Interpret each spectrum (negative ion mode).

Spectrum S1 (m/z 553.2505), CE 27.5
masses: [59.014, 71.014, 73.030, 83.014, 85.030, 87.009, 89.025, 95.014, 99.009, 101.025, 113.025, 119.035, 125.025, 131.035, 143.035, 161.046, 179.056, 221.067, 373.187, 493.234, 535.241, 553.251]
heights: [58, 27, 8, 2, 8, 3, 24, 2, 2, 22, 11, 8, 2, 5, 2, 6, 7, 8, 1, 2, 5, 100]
label: ["C2H3O2-", "C3H3O2-", "C3H5O2-", null, "C4H5O2-", "C3H3O3-", "C3H5O3-", null, null, "C4H5O3-", "C5H5O3-", "C4H7O4-", null, "C5H7O4-", null, "C6H9O5-", "C6H11O6-", "C8H13O7-", null, null, "C24H39O13- (H2O lost)", "C24H41O14- precursor"]
Call: Ion C24H41O14-, likely [M-H]- of C24H42O14; structure open.

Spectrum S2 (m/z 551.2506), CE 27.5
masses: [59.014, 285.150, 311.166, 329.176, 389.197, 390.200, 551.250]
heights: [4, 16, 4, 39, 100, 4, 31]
label: [null, "C18H21O3-", "C20H23O3-", "C20H25O4-", "C22H29O6- (C6H10O5 lost)", null, "C28H39O11- precursor"]
Call: Ion C28H39O11-, likely [M-H]- of C28H40O11; structure open.

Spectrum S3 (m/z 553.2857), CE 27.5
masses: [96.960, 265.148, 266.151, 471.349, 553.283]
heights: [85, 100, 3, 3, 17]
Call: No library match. Formula candidates: C30H41N4O4S- (score 0.35, explains 93%).

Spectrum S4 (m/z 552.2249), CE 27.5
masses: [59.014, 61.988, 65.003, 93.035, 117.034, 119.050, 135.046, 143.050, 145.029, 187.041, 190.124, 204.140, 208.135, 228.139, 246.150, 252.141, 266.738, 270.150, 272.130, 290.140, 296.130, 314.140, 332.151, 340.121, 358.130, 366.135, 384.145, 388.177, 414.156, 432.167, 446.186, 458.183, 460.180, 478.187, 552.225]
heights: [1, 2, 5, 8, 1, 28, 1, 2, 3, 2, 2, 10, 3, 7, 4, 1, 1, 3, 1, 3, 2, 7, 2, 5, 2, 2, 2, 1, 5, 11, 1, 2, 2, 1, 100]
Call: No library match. Formula candidates: C30H34NO9- (score 0.65, explains 100%). If right, neutral C30H35NO9, [M-H]-. Under C30H34NO9-: peaks explained: 478.187 C27H28NO7-, 458.183 C24H28NO8-, 432.167 C22H26NO8-, 414.156 C22H24NO7-, 388.177 C21H26NO6-, 384.145 C21H22NO6-, 366.135 C21H20NO5-, 358.130 C19H20NO6-, 340.121 C19H18NO5-, 332.151 C18H22NO5-, 314.140 C18H20NO4-, 296.130 C18H18NO3-, 290.140 C16H20NO4-, 272.130 C16H18NO3-, 270.150 C17H20NO2-, 246.150 C15H20NO2-, 228.139 C15H18NO-, 208.135 C12H18NO2-, 204.140 C13H18NO-, 190.124 C12H16NO-, 187.041 C11H7O3-, 145.029 C9H5O2-, 143.050 C10H7O-, 119.050 C8H7O-, 117.034 C8H5O-, 93.035 C6H5O-, 65.003 C4HO-, 59.014 C2H3O2-.

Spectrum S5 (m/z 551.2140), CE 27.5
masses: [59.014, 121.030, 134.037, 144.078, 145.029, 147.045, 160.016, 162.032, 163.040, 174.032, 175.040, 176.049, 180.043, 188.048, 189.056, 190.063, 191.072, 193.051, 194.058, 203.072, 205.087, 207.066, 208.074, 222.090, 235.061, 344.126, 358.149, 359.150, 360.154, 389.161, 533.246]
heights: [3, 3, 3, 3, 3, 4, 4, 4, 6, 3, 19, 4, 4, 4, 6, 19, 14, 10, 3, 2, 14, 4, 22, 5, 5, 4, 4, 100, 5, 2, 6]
label: [null, null, null, null, null, null, null, null, "C9H7O3-", null, "C10H7O3-", null, null, null, "C11H9O3-", "C11H10O3-•", "C11H11O3-", "C10H9O4-", null, null, "C12H13O3-", null, "C11H12O4-•", null, "C12H11O5-", null, null, "C20H23O6- (C7H12O6 lost)", null, null, null]
Call: [M-H]- of C27H36O12; a weak lead is COc1cc(CC2COC(c3cc(OC)c(OC4OC(CO)C(O)C(O)C4O)c(OC)c3)C2CO)ccc1O or something close to it.

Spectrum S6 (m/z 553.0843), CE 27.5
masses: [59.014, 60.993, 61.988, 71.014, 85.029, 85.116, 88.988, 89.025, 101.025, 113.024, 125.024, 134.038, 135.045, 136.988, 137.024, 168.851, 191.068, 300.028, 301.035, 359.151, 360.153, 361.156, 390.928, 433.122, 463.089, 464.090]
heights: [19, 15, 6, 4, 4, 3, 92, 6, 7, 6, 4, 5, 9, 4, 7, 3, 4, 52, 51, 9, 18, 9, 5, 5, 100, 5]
label: ["C2H3O2-", "CHO3-", null, null, "C4H5O2-", null, "C2HO4-", "C3H5O3-", "C4H5O3-", "C5H5O3-", "C6H5O3-", null, "C8H7O2-", null, "C7H5O3-", null, null, "C15H8O7-•", "C15H9O7-", null, null, null, null, null, "C21H19O12- (C2H2O4 lost)", null]
Call: Tentative composition C23H21O16-.

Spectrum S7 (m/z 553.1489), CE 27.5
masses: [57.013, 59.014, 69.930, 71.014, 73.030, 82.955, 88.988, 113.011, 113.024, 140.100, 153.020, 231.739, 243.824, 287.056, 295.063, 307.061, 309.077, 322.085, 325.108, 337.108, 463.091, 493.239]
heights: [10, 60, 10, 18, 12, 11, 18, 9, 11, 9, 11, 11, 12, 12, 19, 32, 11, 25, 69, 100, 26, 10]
label: [null, "C2H3O2-", null, "C3H3O2-", "C3H5O2-", "ClO3-", "C2HO4-", null, "C5H5O3-", null, "C7H5O4-", null, null, "C15H11O6-", null, null, "C18H13O5-", "C19H14O5-•", "C19H17O5-", "C20H17O5-", null, null]
Call: Tentative composition C26H30ClO11-.

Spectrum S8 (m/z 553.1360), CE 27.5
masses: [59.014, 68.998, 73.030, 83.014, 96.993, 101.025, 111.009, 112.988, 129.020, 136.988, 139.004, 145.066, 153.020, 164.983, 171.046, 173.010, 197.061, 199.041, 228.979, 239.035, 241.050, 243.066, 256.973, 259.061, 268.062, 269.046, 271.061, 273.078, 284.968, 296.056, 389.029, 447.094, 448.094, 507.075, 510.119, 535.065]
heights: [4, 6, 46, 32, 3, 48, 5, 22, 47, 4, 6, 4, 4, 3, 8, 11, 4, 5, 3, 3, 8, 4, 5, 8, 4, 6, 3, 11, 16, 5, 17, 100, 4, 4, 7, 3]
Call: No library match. No formula scored well. Low-mass fragments fit 173.010 C6H5O6-, 129.020 C5H5O4-, 101.025 C4H5O3-, 83.014 C4H3O2-, 73.030 C3H5O2-.

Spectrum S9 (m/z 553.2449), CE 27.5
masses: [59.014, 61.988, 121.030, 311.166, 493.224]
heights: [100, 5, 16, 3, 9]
label: ["C2H3O2-", null, "C7H5O2-", null, "C29H33O7- (C2H4O2 lost)"]
Call: Tentative composition C31H37O9-.
Chance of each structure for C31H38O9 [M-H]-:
  14% C=C1C(O)CCC2(C)C(OC(C)=O)C(OC(=O)c3ccccc3)C3=C(C)C(=O)CC3(C(C)(C)O)C(OC(C)=O)C12
  86% other

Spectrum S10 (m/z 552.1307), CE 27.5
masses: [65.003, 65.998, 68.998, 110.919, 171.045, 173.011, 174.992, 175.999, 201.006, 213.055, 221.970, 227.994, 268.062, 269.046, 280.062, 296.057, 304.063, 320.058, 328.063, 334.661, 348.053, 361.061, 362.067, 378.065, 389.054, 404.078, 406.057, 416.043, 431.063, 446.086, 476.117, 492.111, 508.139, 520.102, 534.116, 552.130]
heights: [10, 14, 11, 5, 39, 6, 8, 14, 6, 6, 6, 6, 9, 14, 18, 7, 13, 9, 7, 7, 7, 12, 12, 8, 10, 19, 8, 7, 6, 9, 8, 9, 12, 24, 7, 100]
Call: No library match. No formula scored well. Precursor loses C2H4O2 to 492.111.

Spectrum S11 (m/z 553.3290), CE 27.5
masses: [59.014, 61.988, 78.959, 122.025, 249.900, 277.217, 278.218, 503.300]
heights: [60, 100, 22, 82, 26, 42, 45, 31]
label: ["C2H3O2-", null, null, "C6H4NO2-", null, "C18H29O2-", null, null]
Call: Tentative composition C32H45N2O6-.

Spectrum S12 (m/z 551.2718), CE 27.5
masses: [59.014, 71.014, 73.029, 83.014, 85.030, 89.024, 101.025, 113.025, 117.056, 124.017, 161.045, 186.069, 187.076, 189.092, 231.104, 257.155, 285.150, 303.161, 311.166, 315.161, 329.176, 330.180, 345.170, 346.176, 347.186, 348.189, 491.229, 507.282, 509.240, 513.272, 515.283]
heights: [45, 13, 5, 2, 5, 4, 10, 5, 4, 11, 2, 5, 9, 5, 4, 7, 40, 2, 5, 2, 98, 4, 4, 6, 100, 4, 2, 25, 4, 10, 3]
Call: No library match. Formula candidates: C26H39N4O9- (score 0.26, explains 96%). Precursor loses CO2 to 507.282. Low-mass fragments fit 113.025 C5H5O3-, 101.025 C4H5O3-, 85.030 C4H5O2-, 71.014 C3H3O2-, 59.014 C2H3O2-.

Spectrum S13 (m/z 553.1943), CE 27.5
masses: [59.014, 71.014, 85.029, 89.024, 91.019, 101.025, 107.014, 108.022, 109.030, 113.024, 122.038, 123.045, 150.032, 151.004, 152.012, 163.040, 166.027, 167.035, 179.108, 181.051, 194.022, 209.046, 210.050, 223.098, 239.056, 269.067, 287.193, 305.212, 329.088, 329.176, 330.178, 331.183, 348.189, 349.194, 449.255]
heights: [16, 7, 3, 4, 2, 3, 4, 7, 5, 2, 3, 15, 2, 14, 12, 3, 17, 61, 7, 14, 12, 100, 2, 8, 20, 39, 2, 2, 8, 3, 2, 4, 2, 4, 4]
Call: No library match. Formula candidates: C26H33O13- (score 0.44, explains 97%). Low-mass fragments fit 123.045 C7H7O2-, 109.030 C6H5O2-, 71.014 C3H3O2-, 59.014 C2H3O2-.

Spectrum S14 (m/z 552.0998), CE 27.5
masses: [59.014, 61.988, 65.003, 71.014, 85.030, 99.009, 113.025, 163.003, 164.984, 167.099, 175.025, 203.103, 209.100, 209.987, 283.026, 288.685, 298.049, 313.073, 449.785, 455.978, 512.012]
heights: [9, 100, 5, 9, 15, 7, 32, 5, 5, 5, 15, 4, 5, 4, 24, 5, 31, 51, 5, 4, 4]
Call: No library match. No formula scored well. Low-mass fragments fit 113.025 C5H5O3-, 99.009 C4H3O3-, 85.030 C4H5O2-, 71.014 C3H3O2-, 59.014 C2H3O2-.

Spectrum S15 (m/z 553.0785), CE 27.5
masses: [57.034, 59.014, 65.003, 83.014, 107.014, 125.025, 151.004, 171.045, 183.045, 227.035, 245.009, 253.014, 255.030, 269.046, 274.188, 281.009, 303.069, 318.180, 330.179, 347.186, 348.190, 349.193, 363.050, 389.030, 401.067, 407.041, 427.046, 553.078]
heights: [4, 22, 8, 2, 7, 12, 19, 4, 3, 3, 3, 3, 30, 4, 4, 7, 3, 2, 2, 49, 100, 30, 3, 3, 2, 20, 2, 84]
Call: Tentative composition C30H17O11-.

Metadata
Study organism: Scutellaria barbata
MS platform: Q Exactive
Dataset: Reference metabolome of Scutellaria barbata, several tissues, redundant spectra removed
